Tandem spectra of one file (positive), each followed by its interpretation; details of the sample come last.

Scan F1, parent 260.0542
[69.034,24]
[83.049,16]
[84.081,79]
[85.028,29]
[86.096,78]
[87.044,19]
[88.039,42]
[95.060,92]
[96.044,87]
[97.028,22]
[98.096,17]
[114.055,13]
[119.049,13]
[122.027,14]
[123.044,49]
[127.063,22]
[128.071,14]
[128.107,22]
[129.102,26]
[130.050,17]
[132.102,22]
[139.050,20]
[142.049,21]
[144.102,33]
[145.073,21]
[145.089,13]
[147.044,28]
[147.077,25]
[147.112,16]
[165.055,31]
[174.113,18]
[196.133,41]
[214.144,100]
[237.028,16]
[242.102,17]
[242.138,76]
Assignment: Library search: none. No confident formula. Small ions: 142.049 C6H8NO3+, 139.050 C6H7N2O2+, 130.050 C5H8NO3+, 123.044 C7H7O2+, 114.055 C5H8NO2+, 97.028 C5H5O2+, 96.044 C5H6NO+, 95.060 C5H7N2+, 88.039 C3H6NO2+, 87.044 C4H7O2+, 85.028 C4H5O2+, 83.049 C5H7O+, 69.034 C4H5O+. tR 0.5 min.

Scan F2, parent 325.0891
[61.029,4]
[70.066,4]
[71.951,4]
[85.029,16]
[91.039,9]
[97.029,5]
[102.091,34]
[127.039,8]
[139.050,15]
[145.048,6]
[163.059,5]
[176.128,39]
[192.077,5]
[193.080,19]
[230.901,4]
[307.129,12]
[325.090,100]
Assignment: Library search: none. No confident formula. Small ions: 139.050 C6H7N2O2+, 127.039 C6H7O3+, 102.091 C5H12NO+, 97.029 C5H5O2+, 91.039 C3H7O3+, 85.029 C4H5O2+, 61.029 C2H5O2+. tR 0.5 min.

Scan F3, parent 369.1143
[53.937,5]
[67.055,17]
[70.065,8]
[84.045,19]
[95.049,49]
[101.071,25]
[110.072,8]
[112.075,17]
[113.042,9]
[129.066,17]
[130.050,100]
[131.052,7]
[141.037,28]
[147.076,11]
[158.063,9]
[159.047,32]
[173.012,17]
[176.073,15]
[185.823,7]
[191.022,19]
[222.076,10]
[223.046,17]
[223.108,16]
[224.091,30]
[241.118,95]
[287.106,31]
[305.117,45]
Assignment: Ion formula probably C13H25N2O6S2+. (p = 0.54). tR 0.4 min.
Peak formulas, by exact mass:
67.055 = C5H7+
70.065 = C4H8N+
84.045 = C4H6NO+
95.049 = C6H7O+
101.071 = C4H9N2O+
112.075 = C6H10NO+
113.042 = C6H9S+
129.066 = C5H9N2O2+
130.050 = C5H8NO3+
141.037 = C7H9OS+
147.076 = C5H11N2O3+
158.063 = C7H12NOS+
159.047 = C7H11O2S+
191.022 = C9H5NO4+•
222.076 = C11H12NO4+
223.046 = C8H15O3S2+
223.108 = C11H15N2O3+
224.091 = C11H14NO4+
241.118 = C11H17N2O4+
287.106 = C12H19N2O4S+ (CH6O2S lost)
305.117 = C12H21N2O5S+ (CH4OS lost)

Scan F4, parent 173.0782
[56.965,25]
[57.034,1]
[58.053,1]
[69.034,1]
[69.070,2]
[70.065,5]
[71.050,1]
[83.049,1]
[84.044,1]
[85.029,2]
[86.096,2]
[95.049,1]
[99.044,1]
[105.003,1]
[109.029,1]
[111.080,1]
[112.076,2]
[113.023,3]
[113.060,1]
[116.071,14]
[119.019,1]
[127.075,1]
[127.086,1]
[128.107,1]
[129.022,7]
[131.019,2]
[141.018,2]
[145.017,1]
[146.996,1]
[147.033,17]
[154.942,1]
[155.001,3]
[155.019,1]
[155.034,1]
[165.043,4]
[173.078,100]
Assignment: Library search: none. No confident formula. Small ions: 116.071 C5H10NO2+, 113.023 C5H5O3+, 99.044 C5H7O2+, 70.065 C4H8N+. Possible markers: 70.065 (proline immonium). tR 0.4 min.

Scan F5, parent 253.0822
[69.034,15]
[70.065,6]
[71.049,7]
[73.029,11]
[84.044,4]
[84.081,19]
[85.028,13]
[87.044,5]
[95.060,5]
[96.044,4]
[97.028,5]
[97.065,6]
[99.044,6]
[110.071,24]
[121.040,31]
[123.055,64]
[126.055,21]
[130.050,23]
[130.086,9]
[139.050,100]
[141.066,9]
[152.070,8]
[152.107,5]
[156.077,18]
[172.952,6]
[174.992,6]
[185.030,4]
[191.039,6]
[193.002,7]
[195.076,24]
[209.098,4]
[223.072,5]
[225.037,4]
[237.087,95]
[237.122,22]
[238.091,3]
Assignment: Ion C11H13N2O5+, likely [M+H]+ of C11H12N2O5; structure open. A better scan would help confirm this. (p = 0.82). tR 0.4 min.
Peak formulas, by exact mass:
69.034 = C4H5O+
70.065 = C4H8N+
71.049 = C4H7O+
73.029 = C3H5O2+
84.044 = C4H6NO+
84.081 = C5H10N+
85.028 = C4H5O2+
87.044 = C4H7O2+
95.060 = C5H7N2+
97.028 = C5H5O2+
97.065 = C6H9O+
99.044 = C5H7O2+
121.040 = C6H5N2O+
123.055 = C6H7N2O+
126.055 = C6H8NO2+
130.050 = C5H8NO3+
139.050 = C6H7N2O2+
141.066 = C6H9N2O2+
152.070 = C8H10NO2+
195.076 = C9H11N2O3+ (C2H2O2 lost)
223.072 = C10H11N2O4+ (CH2O lost)
Candidates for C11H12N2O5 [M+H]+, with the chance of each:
O=C(O)CCCC(=O)Nc1ncccc1C(=O)O (in silico) 0.12
not listed 0.88

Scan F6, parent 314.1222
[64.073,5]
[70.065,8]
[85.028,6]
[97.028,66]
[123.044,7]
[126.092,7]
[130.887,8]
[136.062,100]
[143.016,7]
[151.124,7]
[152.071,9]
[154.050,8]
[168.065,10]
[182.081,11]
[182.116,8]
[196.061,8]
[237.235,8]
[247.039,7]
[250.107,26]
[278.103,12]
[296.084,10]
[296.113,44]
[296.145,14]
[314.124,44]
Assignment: Ion formula probably C14H20NO7+. The call may need more than this one scan. (p = 0.55). tR 0.4 min.
Peak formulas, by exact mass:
70.065 = C4H8N+
85.028 = C4H5O2+
97.028 = C5H5O2+
123.044 = C7H7O2+
126.092 = C7H12NO+
152.071 = C8H10NO2+
154.050 = C7H8NO3+
168.065 = C8H10NO3+
182.081 = C9H12NO3+
196.061 = C9H10NO4+
250.107 = C13H16NO4+ (CH2O2 + H2O lost)
278.103 = C14H16NO5+ (2 H2O lost)
296.113 = C14H18NO6+ (H2O lost)
314.124 = C14H20NO7+ precursor

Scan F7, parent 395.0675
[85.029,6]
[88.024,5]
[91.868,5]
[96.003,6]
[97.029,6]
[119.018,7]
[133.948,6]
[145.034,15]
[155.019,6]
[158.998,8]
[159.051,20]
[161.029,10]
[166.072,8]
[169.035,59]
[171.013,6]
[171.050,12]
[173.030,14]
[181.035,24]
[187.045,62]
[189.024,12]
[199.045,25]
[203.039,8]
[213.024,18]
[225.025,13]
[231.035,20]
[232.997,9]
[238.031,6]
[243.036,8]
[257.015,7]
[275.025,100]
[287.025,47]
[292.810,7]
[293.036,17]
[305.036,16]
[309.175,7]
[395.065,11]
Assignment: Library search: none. No confident formula. Small ions: 166.072 C6H8N5O+, 85.029 C4H5O2+. tR 0.4 min.

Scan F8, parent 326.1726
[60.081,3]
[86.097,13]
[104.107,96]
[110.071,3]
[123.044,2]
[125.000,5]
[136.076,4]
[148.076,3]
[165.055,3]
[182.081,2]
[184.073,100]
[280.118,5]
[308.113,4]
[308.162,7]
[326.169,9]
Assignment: Ion C13H29NO6P+, likely [M+H]+ of C13H28NO6P; structure open. (p = 0.75). tR 0.4 min.
Peak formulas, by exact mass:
86.097 = C5H12N+
104.107 = C5H14NO+
125.000 = C2H6O4P+
184.073 = C5H15NO4P+
308.162 = C13H27NO5P+ (H2O lost)
326.169 = C13H29NO6P+ precursor

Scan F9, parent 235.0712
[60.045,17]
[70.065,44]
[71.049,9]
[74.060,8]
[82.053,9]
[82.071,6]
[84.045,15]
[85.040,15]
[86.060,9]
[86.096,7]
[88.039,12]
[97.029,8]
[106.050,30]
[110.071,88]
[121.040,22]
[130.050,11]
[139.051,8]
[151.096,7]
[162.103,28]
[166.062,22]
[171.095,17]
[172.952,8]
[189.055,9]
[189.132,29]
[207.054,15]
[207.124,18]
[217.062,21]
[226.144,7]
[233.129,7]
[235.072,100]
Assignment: Ion formula probably C11H11N2O4+. Another ion of the same compound would help confirm this. tR 0.5 min.

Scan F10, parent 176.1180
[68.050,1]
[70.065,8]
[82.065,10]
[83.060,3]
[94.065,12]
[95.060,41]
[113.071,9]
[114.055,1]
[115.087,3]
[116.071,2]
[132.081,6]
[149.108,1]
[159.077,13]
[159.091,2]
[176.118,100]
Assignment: Ion C10H14N3+, likely [M+H]+ of C10H13N3; structure open. (p = 0.87). tR 0.5 min.
Peak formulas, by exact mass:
70.065 = C4H8N+
82.065 = C5H8N+ (C5H6N2 lost)
83.060 = C4H7N2+ (C6H7N lost)
94.065 = C6H8N+ (C4H6N2 lost)
95.060 = C5H7N2+ (C5H7N lost)
132.081 = C9H10N+ (CH4N2 lost)
159.091 = C10H11N2+ (NH3 lost)
176.118 = C10H14N3+ precursor

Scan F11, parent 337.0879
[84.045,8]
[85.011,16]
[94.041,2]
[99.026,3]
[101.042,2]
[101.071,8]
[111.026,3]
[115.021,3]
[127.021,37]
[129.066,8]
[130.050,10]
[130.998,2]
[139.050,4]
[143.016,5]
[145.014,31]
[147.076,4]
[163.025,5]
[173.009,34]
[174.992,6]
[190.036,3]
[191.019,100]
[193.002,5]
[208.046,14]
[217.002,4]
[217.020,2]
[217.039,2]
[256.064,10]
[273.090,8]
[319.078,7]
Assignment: Ion C12H21N2O5S2+, likely [M+H]+ of C12H20N2O5S2; structure open. Class: Carboxylic acids and derivatives. (p = 0.74). tR 0.5 min.
Peak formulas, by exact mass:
84.045 = C4H6NO+
85.011 = C4H5S+
101.071 = C4H9N2O+
127.021 = C6H7OS+
129.066 = C5H9N2O2+
130.050 = C5H8NO3+
143.016 = C6H7O2S+
163.025 = C6H11OS2+
173.009 = C7H9OS2+
191.019 = C7H11O2S2+
208.046 = C7H14NO2S2+
256.064 = C11H14NO4S+ (CH7NOS lost)
273.090 = C11H17N2O4S+ (CH4OS lost)
319.078 = C12H19N2O4S2+ (H2O lost)

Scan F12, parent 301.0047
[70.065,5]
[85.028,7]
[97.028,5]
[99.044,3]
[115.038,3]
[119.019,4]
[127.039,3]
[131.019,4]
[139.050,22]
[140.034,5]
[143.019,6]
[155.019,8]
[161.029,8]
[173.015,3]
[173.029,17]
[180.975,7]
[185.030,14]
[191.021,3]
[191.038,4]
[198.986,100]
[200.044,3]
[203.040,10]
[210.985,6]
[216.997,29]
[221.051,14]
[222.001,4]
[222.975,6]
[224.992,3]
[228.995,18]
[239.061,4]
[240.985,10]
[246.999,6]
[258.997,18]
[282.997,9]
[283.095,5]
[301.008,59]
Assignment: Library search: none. No confident formula. Small ions: 85.028 C4H5O2+. tR 0.4 min.

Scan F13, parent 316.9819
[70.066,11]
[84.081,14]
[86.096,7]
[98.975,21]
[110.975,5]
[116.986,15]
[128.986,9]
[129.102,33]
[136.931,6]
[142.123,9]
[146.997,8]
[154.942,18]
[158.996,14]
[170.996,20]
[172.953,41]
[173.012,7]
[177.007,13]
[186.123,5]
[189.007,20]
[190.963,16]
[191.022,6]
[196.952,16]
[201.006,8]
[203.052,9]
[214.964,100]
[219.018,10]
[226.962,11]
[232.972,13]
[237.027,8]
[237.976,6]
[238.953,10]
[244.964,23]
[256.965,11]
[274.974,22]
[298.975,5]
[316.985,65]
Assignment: Likely inorganic or metal-containing ion. (p = 0.80). tR 0.4 min.

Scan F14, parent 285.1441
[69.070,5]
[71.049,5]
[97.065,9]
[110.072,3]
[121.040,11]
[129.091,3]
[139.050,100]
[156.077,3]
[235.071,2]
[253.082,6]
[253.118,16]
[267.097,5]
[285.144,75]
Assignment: Likely Palythene, CC=CNC1=C(OC)C(=NCC(=O)O)CC(O)(CO)C1 (C13H20N2O5, [M+H]+). Class: Carboxylic acids and derivatives. A better scan would help confirm this. (p = 0.89). tR 0.4 min.
Peak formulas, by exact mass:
69.070 = C5H9+
71.049 = C4H7O+
97.065 = C6H9O+
121.040 = C6H5N2O+
139.050 = C6H7N2O2+
253.118 = C12H17N2O4+ (CH4O lost)
285.144 = C13H21N2O5+ precursor
Candidates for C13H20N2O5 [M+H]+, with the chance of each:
Palythene, CC=CNC1=C(OC)C(=NCC(=O)O)CC(O)(CO)C1 0.89
not listed 0.11

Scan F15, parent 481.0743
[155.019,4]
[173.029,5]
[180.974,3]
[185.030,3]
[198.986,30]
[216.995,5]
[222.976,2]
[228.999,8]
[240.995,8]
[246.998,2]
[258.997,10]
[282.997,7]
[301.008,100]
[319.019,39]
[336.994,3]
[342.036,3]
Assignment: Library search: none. Candidate ion formulas, none certain: C14H24N2NaO11P2+ (98% of fragment height). tR 0.4 min.

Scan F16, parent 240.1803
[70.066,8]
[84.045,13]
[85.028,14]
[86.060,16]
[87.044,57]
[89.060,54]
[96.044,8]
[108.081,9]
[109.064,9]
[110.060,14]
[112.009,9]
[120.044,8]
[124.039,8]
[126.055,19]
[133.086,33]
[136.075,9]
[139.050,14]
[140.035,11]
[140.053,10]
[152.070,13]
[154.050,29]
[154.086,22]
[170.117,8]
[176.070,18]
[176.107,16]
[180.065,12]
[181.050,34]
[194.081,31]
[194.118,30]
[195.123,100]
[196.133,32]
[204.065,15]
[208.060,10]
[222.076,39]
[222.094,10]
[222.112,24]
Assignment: Ion formula probably C10H26NO5+. tR 0.5 min.

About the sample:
Organism or sample type: Homo sapiens
Acquired on: Q Exactive
Run details: extract: ethanol-water (1:1); material: skin swab; time: day 35; treatment: bacteriophage therapy with antibiotics; clinical group: Staphylococcus aureus device infection; method: C18 reverse phase, positive ESI, Q Exactive
Data set: Bacteriophage
